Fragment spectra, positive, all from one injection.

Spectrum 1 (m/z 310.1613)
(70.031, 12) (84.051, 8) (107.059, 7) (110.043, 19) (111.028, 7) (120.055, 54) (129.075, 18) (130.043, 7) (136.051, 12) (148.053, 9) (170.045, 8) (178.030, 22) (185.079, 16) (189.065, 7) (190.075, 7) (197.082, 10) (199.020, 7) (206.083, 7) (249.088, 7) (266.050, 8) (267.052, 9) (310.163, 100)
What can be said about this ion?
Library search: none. No formula scored well. RT = 1.8 min

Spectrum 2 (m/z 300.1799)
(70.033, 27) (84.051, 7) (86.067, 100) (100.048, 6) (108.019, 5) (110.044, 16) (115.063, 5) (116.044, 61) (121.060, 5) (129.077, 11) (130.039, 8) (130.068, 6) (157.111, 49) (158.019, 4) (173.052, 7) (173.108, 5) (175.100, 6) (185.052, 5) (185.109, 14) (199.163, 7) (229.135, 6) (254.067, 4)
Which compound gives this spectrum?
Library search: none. No formula scored well. Fragments with one fitting formula: 130.039 C7H4N3+, 108.019 C4H2N3O+. RT = 1.8 min

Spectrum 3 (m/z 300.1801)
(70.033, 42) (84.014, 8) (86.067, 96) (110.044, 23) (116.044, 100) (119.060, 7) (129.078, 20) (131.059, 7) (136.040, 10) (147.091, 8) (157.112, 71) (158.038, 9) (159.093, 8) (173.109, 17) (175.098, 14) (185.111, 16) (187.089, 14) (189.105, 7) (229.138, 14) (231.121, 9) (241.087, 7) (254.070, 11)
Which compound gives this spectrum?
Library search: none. No formula scored well. Fragments with one fitting formula: 119.060 C7H7N2+. RT = 1.8 min

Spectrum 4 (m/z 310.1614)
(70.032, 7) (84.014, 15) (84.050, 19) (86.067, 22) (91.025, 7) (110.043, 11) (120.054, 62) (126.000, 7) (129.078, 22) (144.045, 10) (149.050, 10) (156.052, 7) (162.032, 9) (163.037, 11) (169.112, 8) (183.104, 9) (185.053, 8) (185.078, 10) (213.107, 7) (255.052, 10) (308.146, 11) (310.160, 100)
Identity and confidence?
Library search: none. No formula scored well. RT = 1.8 min

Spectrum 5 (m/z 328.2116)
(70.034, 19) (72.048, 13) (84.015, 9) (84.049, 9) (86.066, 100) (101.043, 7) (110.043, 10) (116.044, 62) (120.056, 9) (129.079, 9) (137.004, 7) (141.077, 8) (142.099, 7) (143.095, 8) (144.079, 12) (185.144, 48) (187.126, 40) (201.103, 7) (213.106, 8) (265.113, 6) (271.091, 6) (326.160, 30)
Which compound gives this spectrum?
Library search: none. No formula scored well. Fragments with one fitting formula: 141.077 C5H9N4O+, 120.056 C6H6N3+. RT = 1.9 min

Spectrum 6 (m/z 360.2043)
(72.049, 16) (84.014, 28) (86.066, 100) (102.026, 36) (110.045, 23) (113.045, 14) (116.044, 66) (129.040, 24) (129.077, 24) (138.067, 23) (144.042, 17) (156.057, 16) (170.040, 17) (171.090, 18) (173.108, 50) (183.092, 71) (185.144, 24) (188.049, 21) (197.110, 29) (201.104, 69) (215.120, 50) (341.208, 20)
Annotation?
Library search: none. No formula scored well. RT = 2.0 min

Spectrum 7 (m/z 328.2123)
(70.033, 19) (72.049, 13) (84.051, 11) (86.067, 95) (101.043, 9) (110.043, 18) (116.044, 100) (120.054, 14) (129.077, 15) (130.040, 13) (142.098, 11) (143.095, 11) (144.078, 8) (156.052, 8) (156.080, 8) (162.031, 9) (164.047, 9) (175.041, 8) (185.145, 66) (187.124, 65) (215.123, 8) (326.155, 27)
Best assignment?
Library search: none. No formula scored well. Fragments with one fitting formula: 130.040 C7H4N3+. RT = 2.0 min

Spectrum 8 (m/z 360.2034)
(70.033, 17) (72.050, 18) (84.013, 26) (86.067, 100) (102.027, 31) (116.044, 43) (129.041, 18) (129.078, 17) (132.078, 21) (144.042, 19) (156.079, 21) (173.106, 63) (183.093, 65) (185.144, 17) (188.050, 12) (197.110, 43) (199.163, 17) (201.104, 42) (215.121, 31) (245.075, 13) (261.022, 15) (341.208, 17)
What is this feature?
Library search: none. No formula scored well. RT = 2.0 min

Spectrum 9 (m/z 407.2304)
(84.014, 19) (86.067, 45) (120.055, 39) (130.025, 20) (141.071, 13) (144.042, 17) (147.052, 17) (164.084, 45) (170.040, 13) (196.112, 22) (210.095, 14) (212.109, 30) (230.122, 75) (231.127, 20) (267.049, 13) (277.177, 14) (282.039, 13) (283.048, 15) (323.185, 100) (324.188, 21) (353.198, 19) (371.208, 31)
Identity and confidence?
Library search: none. No formula scored well. Precursor loses 2 H2O to 371.208, 3 H2O to 353.198. RT = 2.0 min

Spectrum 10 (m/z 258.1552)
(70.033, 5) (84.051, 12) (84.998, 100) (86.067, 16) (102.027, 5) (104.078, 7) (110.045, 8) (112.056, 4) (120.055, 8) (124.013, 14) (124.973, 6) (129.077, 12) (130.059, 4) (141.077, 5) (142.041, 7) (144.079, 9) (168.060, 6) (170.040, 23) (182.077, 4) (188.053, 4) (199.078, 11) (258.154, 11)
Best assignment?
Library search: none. No formula scored well. Fragments with one fitting formula: 141.077 C5H9N4O+. RT = 2.0 min

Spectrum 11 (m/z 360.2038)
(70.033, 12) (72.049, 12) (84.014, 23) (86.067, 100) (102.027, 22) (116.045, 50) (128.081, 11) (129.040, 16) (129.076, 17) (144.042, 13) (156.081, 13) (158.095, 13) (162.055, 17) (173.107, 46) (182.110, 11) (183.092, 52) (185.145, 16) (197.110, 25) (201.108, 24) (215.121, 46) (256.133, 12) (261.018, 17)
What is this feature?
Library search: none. No formula scored well. Fragments with one fitting formula: 173.107 C11H13N2+, 156.081 C11H10N+, 128.081 C5H10N3O+. RT = 2.0 min

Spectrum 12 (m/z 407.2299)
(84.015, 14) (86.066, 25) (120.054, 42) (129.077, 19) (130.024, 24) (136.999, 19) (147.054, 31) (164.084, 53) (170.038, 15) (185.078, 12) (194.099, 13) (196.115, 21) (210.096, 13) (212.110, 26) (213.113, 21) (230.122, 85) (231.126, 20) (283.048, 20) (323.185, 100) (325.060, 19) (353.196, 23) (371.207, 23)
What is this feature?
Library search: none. No formula scored well. Precursor loses 2 H2O to 371.207, 3 H2O to 353.196. RT = 2.0 min

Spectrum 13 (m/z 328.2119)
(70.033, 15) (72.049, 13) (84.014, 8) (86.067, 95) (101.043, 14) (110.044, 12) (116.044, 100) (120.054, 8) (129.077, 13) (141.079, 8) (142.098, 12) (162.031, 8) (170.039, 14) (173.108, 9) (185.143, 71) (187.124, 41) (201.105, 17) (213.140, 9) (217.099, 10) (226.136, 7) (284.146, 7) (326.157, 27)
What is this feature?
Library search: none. No formula scored well. RT = 2.1 min

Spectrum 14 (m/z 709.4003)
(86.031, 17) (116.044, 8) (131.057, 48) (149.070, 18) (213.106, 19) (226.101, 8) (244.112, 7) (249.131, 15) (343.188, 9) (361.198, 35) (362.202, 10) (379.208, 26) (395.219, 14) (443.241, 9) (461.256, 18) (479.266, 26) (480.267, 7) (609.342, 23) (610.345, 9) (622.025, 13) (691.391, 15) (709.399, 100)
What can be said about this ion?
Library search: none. No formula scored well. RT = 2.1 min

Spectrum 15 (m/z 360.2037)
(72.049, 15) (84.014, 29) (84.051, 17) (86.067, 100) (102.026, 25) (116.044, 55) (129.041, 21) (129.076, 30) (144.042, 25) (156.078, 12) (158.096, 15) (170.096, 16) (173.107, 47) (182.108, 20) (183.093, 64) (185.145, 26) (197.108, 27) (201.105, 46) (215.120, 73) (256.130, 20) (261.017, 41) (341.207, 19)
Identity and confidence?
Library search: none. No formula scored well. Fragments with one fitting formula: 173.107 C11H13N2+, 170.096 C12H12N+, 158.096 C11H12N+. RT = 2.1 min

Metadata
Organism or sample type: Suillus umbonatus
Acquired on: impact HD
Run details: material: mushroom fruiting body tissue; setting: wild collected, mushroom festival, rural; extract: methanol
Project: Mount Pisgah Mushrooms 2019 Samples
Tags: Mushrooms, Mount Pisgah
